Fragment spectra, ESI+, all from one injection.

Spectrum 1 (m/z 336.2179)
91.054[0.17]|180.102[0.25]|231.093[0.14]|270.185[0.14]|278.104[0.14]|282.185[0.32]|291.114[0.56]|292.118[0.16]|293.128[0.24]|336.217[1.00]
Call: Best ion formula, uncertain: C19H30NO4+. Retention 267 s.

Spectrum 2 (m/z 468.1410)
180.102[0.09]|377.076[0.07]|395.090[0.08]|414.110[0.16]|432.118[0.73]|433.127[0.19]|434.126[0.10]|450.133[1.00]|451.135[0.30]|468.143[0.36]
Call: Ranked ion formulas (unconfirmed): C26H21F3NO4+ (score 0.25, explains 92%); C24H26N3O3S2+ (score 0.25, explains 96%). Losses from the precursor: 2 H2O to 432.118, 3 H2O to 414.110. Retention 268 s.

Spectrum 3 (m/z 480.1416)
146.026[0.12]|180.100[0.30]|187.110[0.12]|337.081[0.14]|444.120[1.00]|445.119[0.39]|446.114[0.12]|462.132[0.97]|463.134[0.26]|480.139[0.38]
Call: Losses from the precursor: H2O to 462.132, 2 H2O to 444.120. Retention 268 s.

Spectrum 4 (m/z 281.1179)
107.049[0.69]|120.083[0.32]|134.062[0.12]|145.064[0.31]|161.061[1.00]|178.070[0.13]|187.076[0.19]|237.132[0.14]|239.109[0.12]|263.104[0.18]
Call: Losses from the precursor: C2H2O to 239.109. Retention 269 s.

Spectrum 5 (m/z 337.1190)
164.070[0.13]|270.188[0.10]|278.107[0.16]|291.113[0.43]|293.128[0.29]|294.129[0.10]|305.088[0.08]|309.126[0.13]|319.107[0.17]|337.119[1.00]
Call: Ion C19H17N2O4+, likely [M+H]+ of C19H16N2O4; structure open. Retention 269 s.
Assigned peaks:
- m/z 337.119 C19H17N2O4+ (precursor)
- m/z 319.107 C19H15N2O3+ (H2O lost)
- m/z 293.128 C18H17N2O2+ (CO2 lost)
- m/z 291.113 C18H15N2O2+ (CH2O2 lost)
- m/z 164.070 C9H10NO2+ (C10H7NO2 lost)

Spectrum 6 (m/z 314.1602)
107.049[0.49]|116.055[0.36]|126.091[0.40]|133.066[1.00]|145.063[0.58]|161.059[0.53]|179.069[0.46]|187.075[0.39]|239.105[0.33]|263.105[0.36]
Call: Best ion formula, uncertain: C15H24NO6+. This scan alone may not settle the call. Retention 270 s.
Assigned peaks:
- m/z 187.075 C12H11O2+ (C3H13NO4 lost)
- m/z 179.069 C10H11O3+ (C5H13NO3 lost)
- m/z 161.059 C10H9O2+ (C5H15NO4 lost)
- m/z 145.063 C10H9O+ (C5H15NO5 lost)
- m/z 133.066 C9H9O+ (C6H15NO5 lost)
- m/z 126.091 C7H12NO+ (C8H12O5 lost)
- m/z 107.049 C7H7O+

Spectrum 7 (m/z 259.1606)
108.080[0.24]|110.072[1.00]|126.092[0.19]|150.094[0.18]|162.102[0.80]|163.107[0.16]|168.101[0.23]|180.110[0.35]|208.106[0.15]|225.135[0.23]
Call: Low-mass fragments fit 126.092 C7H12NO+. Retention 271 s.

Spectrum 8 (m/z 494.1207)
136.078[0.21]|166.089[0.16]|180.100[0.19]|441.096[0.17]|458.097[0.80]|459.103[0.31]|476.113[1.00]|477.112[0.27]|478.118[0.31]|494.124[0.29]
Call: Losses from the precursor: 2 H2O to 458.097. Retention 272 s.

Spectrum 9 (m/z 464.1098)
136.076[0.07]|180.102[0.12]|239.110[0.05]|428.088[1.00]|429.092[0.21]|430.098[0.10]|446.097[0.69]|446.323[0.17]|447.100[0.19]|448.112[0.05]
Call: Losses from the precursor: H2O to 446.097, 2 H2O to 428.088. Low-mass fragments fit 136.076 C8H10NO+. Retention 273 s.

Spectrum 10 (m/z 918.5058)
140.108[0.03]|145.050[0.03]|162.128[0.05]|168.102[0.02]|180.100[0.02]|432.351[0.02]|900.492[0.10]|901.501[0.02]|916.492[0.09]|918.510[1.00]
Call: Best ion formula, uncertain: C45H76NO18+. Retention 273 s.
Assigned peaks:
- m/z 918.510 C45H76NO18+ (precursor)
- m/z 900.492 C45H74NO17+ (H2O lost)
- m/z 180.100 C10H14NO2+
- m/z 168.102 C9H14NO2+
- m/z 162.128 C11H16N+
- m/z 145.050 C6H9O4+
- m/z 140.108 C8H14NO+

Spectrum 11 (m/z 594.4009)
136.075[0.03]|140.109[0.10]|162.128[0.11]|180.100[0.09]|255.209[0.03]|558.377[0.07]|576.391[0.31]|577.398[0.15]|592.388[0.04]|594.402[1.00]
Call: Ion C33H56NO8+, likely [M+H]+ of C33H55NO8; structure open. Retention 274 s.
Assigned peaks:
- m/z 594.402 C33H56NO8+ (precursor)
- m/z 576.391 C33H54NO7+ (H2O lost)
- m/z 558.377 C33H52NO6+ (2 H2O lost)
- m/z 255.209 C19H27+
- m/z 162.128 C11H16N+
- m/z 136.075 C8H10NO+

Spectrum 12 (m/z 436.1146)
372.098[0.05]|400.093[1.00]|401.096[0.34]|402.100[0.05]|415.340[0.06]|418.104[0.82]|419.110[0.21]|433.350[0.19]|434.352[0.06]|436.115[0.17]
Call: Ranked ion formulas (unconfirmed): C20H20F2N3O4S+ (score 0.27, explains 76%). Losses from the precursor: H2O to 418.104, 2 H2O to 400.093. Retention 276 s.

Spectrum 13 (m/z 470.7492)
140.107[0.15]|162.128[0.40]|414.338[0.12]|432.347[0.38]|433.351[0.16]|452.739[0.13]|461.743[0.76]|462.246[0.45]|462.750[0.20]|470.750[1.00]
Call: Losses from the precursor: H2O to 452.739. Low-mass fragments fit 162.128 C11H16N+. Retention 278 s.

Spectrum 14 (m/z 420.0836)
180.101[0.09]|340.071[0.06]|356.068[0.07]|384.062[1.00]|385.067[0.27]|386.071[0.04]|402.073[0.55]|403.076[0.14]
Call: Ion C21H14N3O7+, likely [M+H]+ of C21H13N3O7; structure open. Retention 282 s.
Assigned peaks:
- m/z 402.073 C21H12N3O6+ (H2O lost)

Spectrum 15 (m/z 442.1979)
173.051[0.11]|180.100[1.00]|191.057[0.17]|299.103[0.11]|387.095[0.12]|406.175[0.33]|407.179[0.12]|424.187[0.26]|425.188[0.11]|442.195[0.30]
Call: Ion C23H28N3O6+, likely [M+H]+ of C23H27N3O6; structure open. This scan alone may not settle the call. Retention 284 s.
Assigned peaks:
- m/z 442.195 C23H28N3O6+ (precursor)
- m/z 424.187 C23H26N3O5+ (H2O lost)
- m/z 406.175 C23H24N3O4+ (2 H2O lost)
- m/z 299.103 C16H15N2O4+ (C7H13NO2 lost)
- m/z 180.100 C10H14NO2+

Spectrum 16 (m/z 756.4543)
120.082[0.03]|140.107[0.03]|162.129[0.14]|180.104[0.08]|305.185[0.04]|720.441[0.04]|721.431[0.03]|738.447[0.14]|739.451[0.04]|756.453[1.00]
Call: Losses from the precursor: H2O to 738.447. Low-mass fragments fit 140.107 C8H14NO+. Retention 285 s.

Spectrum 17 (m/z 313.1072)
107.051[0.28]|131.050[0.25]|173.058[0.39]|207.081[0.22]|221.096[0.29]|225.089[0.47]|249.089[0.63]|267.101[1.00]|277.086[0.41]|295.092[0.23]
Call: Best ion formula, uncertain: C18H17O5+. This ion alone may not settle the call. Retention 286 s.
Assigned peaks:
- m/z 277.086 C18H13O3+ (2 H2O lost)
- m/z 267.101 C17H15O3+ (CH2O2 lost)
- m/z 249.089 C17H13O2+ (CH2O2 + H2O lost)
- m/z 225.089 C15H13O2+ (C3H4O3 lost)
- m/z 221.096 C16H13O+ (C2H4O4 lost)
- m/z 207.081 C15H11O+ (C3H6O4 lost)
- m/z 131.050 C9H7O+ (C9H10O4 lost)

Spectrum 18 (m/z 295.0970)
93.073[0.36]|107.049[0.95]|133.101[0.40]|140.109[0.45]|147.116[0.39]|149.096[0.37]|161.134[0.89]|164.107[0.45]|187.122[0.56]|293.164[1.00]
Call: Composition C18H15O4+; not identified further. This scan alone may not settle the call. Much of the strong signal is not assigned to this ion. Retention 287 s.

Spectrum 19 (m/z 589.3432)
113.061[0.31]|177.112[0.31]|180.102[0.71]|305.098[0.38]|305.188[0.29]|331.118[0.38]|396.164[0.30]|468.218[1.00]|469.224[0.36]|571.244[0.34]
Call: Unassigned. Retention 287 s.

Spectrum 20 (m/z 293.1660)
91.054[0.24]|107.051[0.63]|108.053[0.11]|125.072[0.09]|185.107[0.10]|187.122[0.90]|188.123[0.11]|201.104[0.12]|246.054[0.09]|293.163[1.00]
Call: Low-mass fragments fit 91.054 C7H7+. Retention 288 s.

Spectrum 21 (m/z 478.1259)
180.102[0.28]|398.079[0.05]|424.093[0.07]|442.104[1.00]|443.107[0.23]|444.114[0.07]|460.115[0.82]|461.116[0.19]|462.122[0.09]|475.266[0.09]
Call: Losses from the precursor: H2O to 460.115, 2 H2O to 442.104. Retention 288 s.

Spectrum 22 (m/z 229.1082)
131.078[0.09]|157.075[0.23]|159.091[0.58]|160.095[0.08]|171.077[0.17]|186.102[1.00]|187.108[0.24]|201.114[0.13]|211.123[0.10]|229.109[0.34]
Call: Ranked ion formulas (unconfirmed): C12H13N4O+ (score 0.30, explains 43%). Losses from the precursor: CO to 201.114, HNCO to 186.102. Retention 290 s.

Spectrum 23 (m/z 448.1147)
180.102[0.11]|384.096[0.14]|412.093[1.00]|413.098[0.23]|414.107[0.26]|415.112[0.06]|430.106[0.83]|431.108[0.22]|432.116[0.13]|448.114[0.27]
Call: Ranked ion formulas (unconfirmed): C23H18N3O7+ (score 0.31, explains 76%). Losses from the precursor: H2O to 430.106, 2 H2O to 412.093, CH2O2 + H2O to 384.096. Retention 293 s.

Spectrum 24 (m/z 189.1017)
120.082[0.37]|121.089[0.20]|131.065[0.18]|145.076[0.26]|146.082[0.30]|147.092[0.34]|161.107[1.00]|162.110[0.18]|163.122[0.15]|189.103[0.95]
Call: Ion C11H13N2O+, likely [M+H]+ of C11H12N2O; structure open. Retention 293 s.
Structure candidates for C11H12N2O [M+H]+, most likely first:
- Antipyrine, Cc1cc(=O)n(-c2ccccc2)n1C (26%)
- none of these (74%)
Assigned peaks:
- m/z 189.103 C11H13N2O+ (precursor)
- m/z 161.107 C10H13N2+ (CO lost)
- m/z 147.092 C9H11N2+ (C2H2O lost)
- m/z 145.076 C9H9N2+ (C2H4O lost)

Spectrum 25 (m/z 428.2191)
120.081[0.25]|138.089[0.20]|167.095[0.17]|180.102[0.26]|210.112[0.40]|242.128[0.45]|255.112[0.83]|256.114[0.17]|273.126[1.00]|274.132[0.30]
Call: Low-mass fragments fit 120.081 C8H10N+. Retention 294 s.

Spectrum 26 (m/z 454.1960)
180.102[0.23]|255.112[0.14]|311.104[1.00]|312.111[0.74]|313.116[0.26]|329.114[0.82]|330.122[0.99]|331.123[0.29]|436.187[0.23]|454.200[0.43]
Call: Losses from the precursor: H2O to 436.187. Retention 294 s.

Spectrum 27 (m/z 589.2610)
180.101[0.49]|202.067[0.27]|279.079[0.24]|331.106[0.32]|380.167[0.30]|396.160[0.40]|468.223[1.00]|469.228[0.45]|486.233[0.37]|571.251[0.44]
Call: Losses from the precursor: H2O to 571.251. Retention 295 s.

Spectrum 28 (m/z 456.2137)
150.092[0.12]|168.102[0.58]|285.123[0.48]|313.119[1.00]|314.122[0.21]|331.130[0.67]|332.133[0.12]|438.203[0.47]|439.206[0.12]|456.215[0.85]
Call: Ion C24H30N3O6+, likely [M+H]+ of C24H29N3O6; structure open. Retention 296 s.
Assigned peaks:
- m/z 456.215 C24H30N3O6+ (precursor)
- m/z 438.203 C24H28N3O5+ (H2O lost)
- m/z 313.119 C17H17N2O4+ (C7H13NO2 lost)
- m/z 285.123 C16H17N2O3+ (C8H13NO3 lost)
- m/z 168.102 C9H14NO2+
- m/z 150.092 C9H12NO+

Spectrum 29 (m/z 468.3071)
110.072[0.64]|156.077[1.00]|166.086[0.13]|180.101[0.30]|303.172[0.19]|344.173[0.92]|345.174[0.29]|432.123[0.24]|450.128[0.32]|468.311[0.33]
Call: Composition C24H42N3O6+; not identified further. This scan alone may not settle the call. Retention 297 s.

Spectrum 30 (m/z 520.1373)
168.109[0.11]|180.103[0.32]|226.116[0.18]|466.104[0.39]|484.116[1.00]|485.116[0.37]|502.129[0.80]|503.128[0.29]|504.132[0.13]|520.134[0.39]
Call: Ranked ion formulas (unconfirmed): C20H24F2N3O11+ (score 0.08, explains 68%). Losses from the precursor: H2O to 502.129, 2 H2O to 484.116, 3 H2O to 466.104. Retention 298 s.

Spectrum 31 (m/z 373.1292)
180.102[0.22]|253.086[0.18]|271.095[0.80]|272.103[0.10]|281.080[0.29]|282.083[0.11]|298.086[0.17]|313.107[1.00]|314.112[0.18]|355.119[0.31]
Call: Best ion formula, uncertain: C20H21O7+. Retention 299 s.
Assigned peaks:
- m/z 355.119 C20H19O6+ (H2O lost)
- m/z 313.107 C18H17O5+ (C2H4O2 lost)
- m/z 281.080 C17H13O4+ (C3H8O3 lost)
- m/z 271.095 C16H15O4+ (C4H6O3 lost)
- m/z 253.086 C16H13O3+ (C4H8O4 lost)

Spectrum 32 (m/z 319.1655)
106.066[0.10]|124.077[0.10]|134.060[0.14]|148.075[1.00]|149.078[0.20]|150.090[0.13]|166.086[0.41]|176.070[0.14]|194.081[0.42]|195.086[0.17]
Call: Ion C17H23N2O4+, likely [M+H]+ of C17H22N2O4; structure open. Retention 302 s.
Assigned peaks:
- m/z 194.081 C10H12NO3+ (C7H11NO lost)
- m/z 176.070 C10H10NO2+ (C7H13NO2 lost)
- m/z 166.086 C9H12NO2+ (C8H11NO2 lost)
- m/z 150.090 C9H12NO+ (C8H11NO3 lost)
- m/z 148.075 C9H10NO+ (C8H13NO3 lost)
- m/z 134.060 C8H8NO+ (C9H15NO3 lost)
- m/z 106.066 C7H8N+

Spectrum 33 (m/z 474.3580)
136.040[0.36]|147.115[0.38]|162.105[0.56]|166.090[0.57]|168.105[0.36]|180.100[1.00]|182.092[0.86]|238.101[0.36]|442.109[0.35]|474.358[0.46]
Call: Best ion formula, uncertain: C29H48NO4+. This scan alone may not settle the call. Much of the strong signal is not assigned to this ion. Retention 303 s.

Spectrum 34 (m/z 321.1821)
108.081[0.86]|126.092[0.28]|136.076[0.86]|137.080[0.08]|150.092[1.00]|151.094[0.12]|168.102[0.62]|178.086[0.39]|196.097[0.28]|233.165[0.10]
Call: Ion C17H25N2O4+, likely [M+H]+ of C17H24N2O4; structure open. Retention 306 s.
Assigned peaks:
- m/z 233.165 C14H21N2O+ (C3H4O3 lost)
- m/z 196.097 C10H14NO3+ (C7H11NO lost)
- m/z 178.086 C10H12NO2+ (C7H13NO2 lost)
- m/z 168.102 C9H14NO2+ (C8H11NO2 lost)
- m/z 150.092 C9H12NO+ (C8H13NO3 lost)
- m/z 136.076 C8H10NO+ (C9H15NO3 lost)
- m/z 126.092 C7H12NO+ (C10H13NO3 lost)
- m/z 108.081 C7H10N+

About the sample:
Listed for the study as a whole: Homo sapiens, Rattus norvegicus
Acquired on: maXis
Preparation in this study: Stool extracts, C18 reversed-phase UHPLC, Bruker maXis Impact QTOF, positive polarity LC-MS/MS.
Material: stool
Method: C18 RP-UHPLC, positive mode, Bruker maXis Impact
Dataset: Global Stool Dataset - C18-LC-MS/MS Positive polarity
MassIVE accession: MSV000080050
